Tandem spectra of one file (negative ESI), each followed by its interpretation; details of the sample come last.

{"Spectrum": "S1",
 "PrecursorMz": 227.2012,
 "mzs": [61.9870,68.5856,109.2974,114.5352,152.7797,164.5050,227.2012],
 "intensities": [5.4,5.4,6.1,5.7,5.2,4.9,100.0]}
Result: The ion is C14H27O2-. May be an in-source fragment. Eluted at 205 s. CE 40.

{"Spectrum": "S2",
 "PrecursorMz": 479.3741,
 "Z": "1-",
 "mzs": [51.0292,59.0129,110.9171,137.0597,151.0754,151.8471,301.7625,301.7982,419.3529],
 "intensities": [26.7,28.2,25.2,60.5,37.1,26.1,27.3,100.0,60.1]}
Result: Ion formula probably C29H51O5-. A better scan would help confirm this. Much of the strong signal is not assigned to this ion. Eluted at 205 s. CE 40.

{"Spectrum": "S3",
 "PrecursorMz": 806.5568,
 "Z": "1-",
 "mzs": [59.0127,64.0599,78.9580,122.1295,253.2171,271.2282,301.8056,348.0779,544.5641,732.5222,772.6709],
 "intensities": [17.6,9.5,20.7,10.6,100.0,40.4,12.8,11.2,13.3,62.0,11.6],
 "ann": ["","","O3P-","","C16H29O2-","C16H31O3-","","","","",""]}
Result: Tentatively the lipid PC 32:1;O (C40H78NO9P, [M+CH3COO]-). (p = 0.53). Eluted at 207 s. CE 40.

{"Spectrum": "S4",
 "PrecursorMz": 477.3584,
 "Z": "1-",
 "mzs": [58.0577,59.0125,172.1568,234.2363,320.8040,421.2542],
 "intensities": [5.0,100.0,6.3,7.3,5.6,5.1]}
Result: Ion formula probably C29H49O5-. A better scan would help confirm this. Eluted at 208 s. CE 40.

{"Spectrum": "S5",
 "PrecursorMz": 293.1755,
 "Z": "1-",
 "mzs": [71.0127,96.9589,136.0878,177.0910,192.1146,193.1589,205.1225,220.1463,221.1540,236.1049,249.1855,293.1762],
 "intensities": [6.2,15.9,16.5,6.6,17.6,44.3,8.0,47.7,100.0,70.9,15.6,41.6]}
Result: Mass differences fit CO2 to 249.1855. Tentative formulas, best first: C17H25O4-, score 0.40. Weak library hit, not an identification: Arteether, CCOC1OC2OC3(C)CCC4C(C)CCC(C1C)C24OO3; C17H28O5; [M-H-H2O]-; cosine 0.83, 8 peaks. Eluted at 210 s. CE 40.

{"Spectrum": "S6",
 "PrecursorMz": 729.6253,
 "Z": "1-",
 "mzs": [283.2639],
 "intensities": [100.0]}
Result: Tentative formulas, best first: C43H85O8-, score 0.58. Eluted at 210 s. CE 40.

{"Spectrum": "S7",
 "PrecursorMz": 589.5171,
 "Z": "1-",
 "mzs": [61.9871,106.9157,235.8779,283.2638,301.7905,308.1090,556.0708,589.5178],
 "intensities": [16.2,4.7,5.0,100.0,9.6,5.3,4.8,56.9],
 "ann": ["","","","C18H35O2-","","","","C36H70NaO4- precursor"]}
Result: Ion formula probably C36H70NaO4-. This ion alone may not settle the call. (p = 0.84). Eluted at 211 s. CE 40.

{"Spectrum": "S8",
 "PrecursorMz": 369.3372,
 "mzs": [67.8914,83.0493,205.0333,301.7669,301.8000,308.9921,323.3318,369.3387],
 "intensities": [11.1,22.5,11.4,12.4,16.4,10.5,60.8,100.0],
 "ann": ["","C5H7O-","","","","","C22H43O- (loss of CH2O2)","C23H45O3- precursor"]}
Result: The ion is C23H45O3-. A better scan would help confirm this. (p = 0.96) The spectrum may be mixed. Eluted at 213 s. CE 40.

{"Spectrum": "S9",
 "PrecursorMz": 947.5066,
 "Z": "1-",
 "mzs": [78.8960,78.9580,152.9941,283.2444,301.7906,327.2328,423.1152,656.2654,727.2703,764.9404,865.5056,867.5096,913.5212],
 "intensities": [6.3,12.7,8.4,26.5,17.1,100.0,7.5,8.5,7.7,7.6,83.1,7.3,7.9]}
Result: Ion C47H81O15P2-, likely [M-H]- of C47H82O15P2; structure open. Eluted at 218 s. CE 40.

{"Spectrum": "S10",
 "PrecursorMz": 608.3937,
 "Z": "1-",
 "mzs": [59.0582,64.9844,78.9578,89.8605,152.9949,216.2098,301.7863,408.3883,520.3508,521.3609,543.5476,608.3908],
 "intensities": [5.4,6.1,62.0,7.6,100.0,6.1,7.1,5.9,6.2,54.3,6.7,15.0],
 "ann": ["","","","","C3H6O5P-","","","","","C27H54O7P- (loss of C3H5NO2)","","C30H59NO9P- precursor"]}
Result: Probably PS O-24:0, C30H60NO9P, as [M-H]-. (p = 0.82). Eluted at 219 s. CE 40.

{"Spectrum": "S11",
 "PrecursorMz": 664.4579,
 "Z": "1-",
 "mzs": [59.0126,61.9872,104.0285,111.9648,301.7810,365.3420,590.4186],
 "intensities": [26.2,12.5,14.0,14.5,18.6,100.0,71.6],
 "ann": ["","","","","","C24H45O2-","C31H61NO7P- (loss of C3H6O2)"]}
Result: Ion formula probably C34H67NO9P-. Likely class: Glycerophospholipids. A better scan would help confirm this. (p = 0.86). Eluted at 225 s. CE 40.

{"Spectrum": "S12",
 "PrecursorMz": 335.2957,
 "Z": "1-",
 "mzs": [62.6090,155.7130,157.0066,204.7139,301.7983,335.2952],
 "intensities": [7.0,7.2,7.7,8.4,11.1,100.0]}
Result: Ion formula probably C22H39O2-. May be an in-source fragment. Eluted at 230 s. CE 40.

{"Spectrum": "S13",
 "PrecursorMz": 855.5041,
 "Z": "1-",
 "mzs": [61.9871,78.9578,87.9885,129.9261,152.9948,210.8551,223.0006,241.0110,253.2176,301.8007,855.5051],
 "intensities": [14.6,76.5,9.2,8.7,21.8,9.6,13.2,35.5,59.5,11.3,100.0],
 "ann": ["","","","","C3H6O5P-","","C6H8O7P-","C6H10O8P-","C16H29O2-","","C45H76O13P- precursor"]}
Result: The ion is C45H76O13P-. (p = 0.99). Eluted at 234 s. CE 40.

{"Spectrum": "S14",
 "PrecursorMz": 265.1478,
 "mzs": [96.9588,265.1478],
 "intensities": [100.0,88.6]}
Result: The ion is C12H25O4S-. A better scan would help confirm this. Eluted at 235 s. CE 40.

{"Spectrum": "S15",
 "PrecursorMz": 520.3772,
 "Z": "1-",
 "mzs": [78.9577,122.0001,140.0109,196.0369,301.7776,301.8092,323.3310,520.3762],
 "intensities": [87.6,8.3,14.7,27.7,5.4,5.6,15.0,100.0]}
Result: The ion is C27H55NO6P-. Eluted at 242 s. CE 40.

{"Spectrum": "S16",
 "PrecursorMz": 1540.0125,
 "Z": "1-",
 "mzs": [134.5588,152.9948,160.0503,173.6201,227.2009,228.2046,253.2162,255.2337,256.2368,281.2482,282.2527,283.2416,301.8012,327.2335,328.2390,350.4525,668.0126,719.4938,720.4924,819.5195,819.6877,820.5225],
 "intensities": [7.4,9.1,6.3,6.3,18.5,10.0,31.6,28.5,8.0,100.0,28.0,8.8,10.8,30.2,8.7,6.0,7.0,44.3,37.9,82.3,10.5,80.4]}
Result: Ion formula probably C84H149O20P2-. This ion alone may not settle the call. Much of the strong signal is not assigned to this ion. Eluted at 244 s. CE 40.

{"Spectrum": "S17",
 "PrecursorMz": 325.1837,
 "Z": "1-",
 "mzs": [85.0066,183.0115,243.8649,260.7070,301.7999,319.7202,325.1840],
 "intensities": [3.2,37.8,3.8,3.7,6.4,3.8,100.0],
 "ann": ["","C8H7O3S-","","","","","C18H29O3S- precursor"]}
Result: Tentatively 4-dodecan-6-ylbenzenesulfonic acid, CCCCCCC(CCCCC)c1ccc(S(=O)(=O)O)cc1 or a related isomer (C18H30O3S, [M-H]-). A better scan would help confirm this. (p = 0.51). Eluted at 244 s. CE 40.
Ranked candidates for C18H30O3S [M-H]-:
  4-dodecan-3-ylbenzenesulfonic acid, CCCCCCCCCC(CC)c1ccc(S(=O)(=O)O)cc1 (0.30)
  4-dodecan-2-ylbenzenesulfonic acid, CCCCCCCCCCC(C)c1ccc(S(=O)(=O)O)cc1 (0.08)
  4-dodecan-6-ylbenzenesulfonic acid, CCCCCCC(CCCCC)c1ccc(S(=O)(=O)O)cc1 (0.03)
  4-(4,6,8-trimethylnonan-3-yl)benzenesulfonic acid, CCC(c1ccc(S(=O)(=O)O)cc1)C(C)CC(C)CC(C)C (0.03)
  other (0.56)

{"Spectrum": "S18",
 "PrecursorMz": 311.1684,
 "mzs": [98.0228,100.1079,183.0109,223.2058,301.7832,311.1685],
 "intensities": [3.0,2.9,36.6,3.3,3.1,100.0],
 "ann": ["","","C8H7O3S-","C15H27O- (loss of C2O2S)","","C17H27O3S- precursor"]}
Result: Ion C17H27O3S-, likely [M-H]- of C17H28O3S; structure open. A better scan would help confirm this. (p = 0.92). Eluted at 244 s. CE 40.
Ranked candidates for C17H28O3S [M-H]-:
  4-undecan-3-ylbenzenesulfonic acid, CCCCCCCCC(CC)c1ccc(S(=O)(=O)O)cc1 (0.12)
  4-undecan-6-ylbenzenesulfonic acid, CCCCCC(CCCCC)c1ccc(S(=O)(=O)O)cc1 (0.10)
  C11-LAS, CCCCCCC(CCCC)c1ccc(S(=O)(=O)O)cc1 (0.06)
  4-undecan-2-ylbenzenesulfonic acid, CCCCCCCCCC(C)c1ccc(S(=O)(=O)O)cc1 (0.06)
  other (0.66)

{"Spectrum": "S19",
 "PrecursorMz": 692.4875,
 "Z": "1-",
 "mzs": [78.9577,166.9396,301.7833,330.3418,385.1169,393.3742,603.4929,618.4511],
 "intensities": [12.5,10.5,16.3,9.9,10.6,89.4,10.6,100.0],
 "ann": ["","","","","","C26H49O2-","","C33H65NO7P- (loss of C3H6O2)"]}
Result: Ion C36H71NO9P-, likely [M+CH3COO]- of C34H68NO7P; structure open. (p = 0.71). Eluted at 261 s. CE 40.

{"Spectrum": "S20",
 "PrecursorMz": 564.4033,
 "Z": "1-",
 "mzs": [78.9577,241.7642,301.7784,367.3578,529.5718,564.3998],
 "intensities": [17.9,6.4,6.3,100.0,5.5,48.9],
 "ann": ["","","","C24H47O2-","","C29H59NO7P- precursor"]}
Result: Probably LPE 24:0, C29H60NO7P, as [M-H]-. (p = 0.76). Eluted at 263 s. CE 40.

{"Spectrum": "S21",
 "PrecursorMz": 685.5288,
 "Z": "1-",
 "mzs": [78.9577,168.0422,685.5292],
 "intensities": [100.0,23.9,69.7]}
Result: Likely inorganic or metal-containing ion. (p = 0.65). Eluted at 271 s. CE 40.

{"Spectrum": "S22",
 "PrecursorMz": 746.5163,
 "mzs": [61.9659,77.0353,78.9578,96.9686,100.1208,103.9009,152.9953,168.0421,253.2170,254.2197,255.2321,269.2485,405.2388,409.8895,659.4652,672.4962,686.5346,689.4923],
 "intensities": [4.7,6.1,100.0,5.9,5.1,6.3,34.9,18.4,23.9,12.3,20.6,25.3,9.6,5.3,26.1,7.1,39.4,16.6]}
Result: Ion formula probably C39H74N2O9P-. The selected precursor is its M+1 isotope peak. Eluted at 276 s. CE 40.

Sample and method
Organism or sample type: Homo sapiens; Rickettsia parkeri
Acquired on: Thermo Q Exactive HF hybrid Orbitrap
Material: A549 cells
Treatment: Rickettsia parkeri infection
Time: 4 days
Strain: A549
Dataset: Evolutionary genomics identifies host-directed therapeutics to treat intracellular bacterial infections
